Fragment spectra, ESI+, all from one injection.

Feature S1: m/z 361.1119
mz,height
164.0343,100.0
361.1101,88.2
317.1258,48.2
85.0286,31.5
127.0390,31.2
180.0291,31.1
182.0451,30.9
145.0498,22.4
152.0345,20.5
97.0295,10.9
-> Fragment formulas: 127.0390 C6H7O3+, 85.0286 C4H5O2+. C13H22NaO10+; most likely C13H22O10 as [M+Na]+. No structure assigned. Elutes at 0.7 min.

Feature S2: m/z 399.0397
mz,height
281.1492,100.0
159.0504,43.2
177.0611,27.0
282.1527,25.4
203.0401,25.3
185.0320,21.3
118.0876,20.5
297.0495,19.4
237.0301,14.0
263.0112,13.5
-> No formula scored well. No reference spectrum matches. Elutes at 0.7 min.

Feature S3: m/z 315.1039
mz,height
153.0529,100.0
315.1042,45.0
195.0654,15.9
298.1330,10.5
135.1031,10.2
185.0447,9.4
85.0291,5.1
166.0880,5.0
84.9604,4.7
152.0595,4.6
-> Best ion formula, uncertain: C12H20NaO8+. A better scan would help confirm this. Elutes at 0.7 min.

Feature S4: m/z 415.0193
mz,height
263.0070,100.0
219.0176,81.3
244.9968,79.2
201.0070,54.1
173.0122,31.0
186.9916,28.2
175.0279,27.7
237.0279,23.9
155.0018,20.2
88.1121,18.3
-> Likely metal adduct ion. Elutes at 0.7 min.

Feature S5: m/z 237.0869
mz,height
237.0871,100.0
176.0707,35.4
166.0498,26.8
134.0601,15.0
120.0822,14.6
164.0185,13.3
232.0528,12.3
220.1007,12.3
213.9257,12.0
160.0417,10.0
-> Fragments: 176.0707 C10H10NO2+, 166.0498 C8H8NO3+, 134.0601 C8H8NO+. Best ion formula, uncertain: C11H13N2O4+. Elutes at 0.6 min.

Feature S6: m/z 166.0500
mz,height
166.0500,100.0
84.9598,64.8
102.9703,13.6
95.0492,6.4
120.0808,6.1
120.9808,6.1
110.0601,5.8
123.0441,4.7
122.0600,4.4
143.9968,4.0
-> Reads as calcium adduct ion (CaC2H12N3O3+). Elutes at 0.7 min.

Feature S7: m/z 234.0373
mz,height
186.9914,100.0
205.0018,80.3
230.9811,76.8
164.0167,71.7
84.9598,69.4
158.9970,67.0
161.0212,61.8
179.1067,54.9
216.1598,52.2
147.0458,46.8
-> The ion is C9H9NNaO5+. Another ion of the same compound would help confirm this. Much of the strong signal is not assigned to this ion. Elutes at 0.7 min.

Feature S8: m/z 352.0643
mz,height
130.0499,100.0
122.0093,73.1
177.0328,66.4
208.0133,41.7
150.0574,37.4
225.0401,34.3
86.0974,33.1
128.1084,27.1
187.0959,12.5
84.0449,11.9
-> Best ion formula, uncertain: C13H15NNaO9+. Another ion of the same compound would help confirm this. Elutes at 0.6 min.

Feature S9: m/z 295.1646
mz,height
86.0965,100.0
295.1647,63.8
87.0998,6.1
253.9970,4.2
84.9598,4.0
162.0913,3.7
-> Tentatively Ile-Tyr, CCC(C)C(N)C(=O)NC(Cc1ccc(O)cc1)C(=O)O or a related isomer (C15H22N2O4, [M+H]+). Likely class: Carboxylic acids and derivatives. Elutes at 0.7 min.
Possible structures for C15H22N2O4 [M+H]+ (probability): H-Leu-Tyr-OH, CC(C)CC(N)C(=O)NC(Cc1ccc(O)cc1)C(=O)O 0.15; Ile-Tyr, CCC(C)C(N)C(=O)NC(Cc1ccc(O)cc1)C(=O)O 0.05; other 0.80

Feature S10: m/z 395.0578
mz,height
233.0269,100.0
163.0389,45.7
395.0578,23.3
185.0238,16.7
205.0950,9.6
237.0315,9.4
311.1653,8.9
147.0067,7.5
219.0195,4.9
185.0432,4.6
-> Assigned ions: 233.0269 C6H10NaO8+, 185.0432 C6H10NaO5+, 163.0389 C9H7O3+. [M+Na]+ of C15H16O11; best candidate, uncertain: 2-O-caffeoylglucaric acid, O=C(C=Cc1ccc(O)c(O)c1)OC(C(=O)O)C(O)C(O)C(O)C(=O)O. Likely class: Organooxygen compounds. Elutes at 0.6 min.
Possible structures for C15H16O11 [M+Na]+ (probability): 2-O-caffeoylglucaric acid, O=C(C=Cc1ccc(O)c(O)c1)OC(C(=O)O)C(O)C(O)C(O)C(=O)O 0.57; O=C(C=Cc1ccc(O)c(O)c1)OC(=O)C(O)C(O)C(O)C(O)C(=O)O 0.04; other 0.39

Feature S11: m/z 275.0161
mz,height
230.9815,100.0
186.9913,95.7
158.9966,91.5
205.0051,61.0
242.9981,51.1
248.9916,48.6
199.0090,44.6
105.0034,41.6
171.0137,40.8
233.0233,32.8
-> Best ion formula, uncertain: C8H12KO8+. Another ion of the same compound would help confirm this. Much of the strong signal is not assigned to this ion. Elutes at 0.7 min.

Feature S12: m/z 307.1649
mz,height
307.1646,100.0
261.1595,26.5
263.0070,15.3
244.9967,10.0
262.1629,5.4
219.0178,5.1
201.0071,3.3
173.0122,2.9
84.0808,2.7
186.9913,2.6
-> Reads as calcium adduct ion (CaC10H27N4O4+). Elutes at 0.7 min.

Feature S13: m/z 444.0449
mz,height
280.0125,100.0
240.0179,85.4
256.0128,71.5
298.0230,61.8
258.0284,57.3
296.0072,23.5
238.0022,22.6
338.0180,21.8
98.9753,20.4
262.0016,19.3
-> Likely metal adduct ion. Elutes at 0.8 min.

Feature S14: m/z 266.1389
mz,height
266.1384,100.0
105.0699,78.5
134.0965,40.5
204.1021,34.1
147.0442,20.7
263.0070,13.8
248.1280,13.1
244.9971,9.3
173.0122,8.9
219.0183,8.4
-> Losses from the precursor: H2O to 248.1280, C5H8O4 to 134.0965. The ion is C14H20NO4+. A better scan would help confirm this. Elutes at 0.7 min.

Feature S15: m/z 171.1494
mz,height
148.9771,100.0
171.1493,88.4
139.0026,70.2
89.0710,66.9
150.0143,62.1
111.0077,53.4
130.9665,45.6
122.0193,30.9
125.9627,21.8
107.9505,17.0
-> Best ion formula, uncertain: C9H19N2O+. This spectrum alone may not be enough to confirm it. Much of the strong signal is not assigned to this ion. Elutes at 0.7 min.

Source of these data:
Organism: Zea mays
Instrument: Q-Exactive
Preparation in this study: Plant tissue dissected and extracted with methanol; untargeted LC-MS/MS on a Q-Exactive.
Study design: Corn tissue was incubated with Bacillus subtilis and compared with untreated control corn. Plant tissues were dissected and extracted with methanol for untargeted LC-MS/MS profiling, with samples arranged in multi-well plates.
Extract: methanol
Material: corn plant tissue
Treatment: untreated control
Data set: Corn-Bacillus Interaction V
Accession: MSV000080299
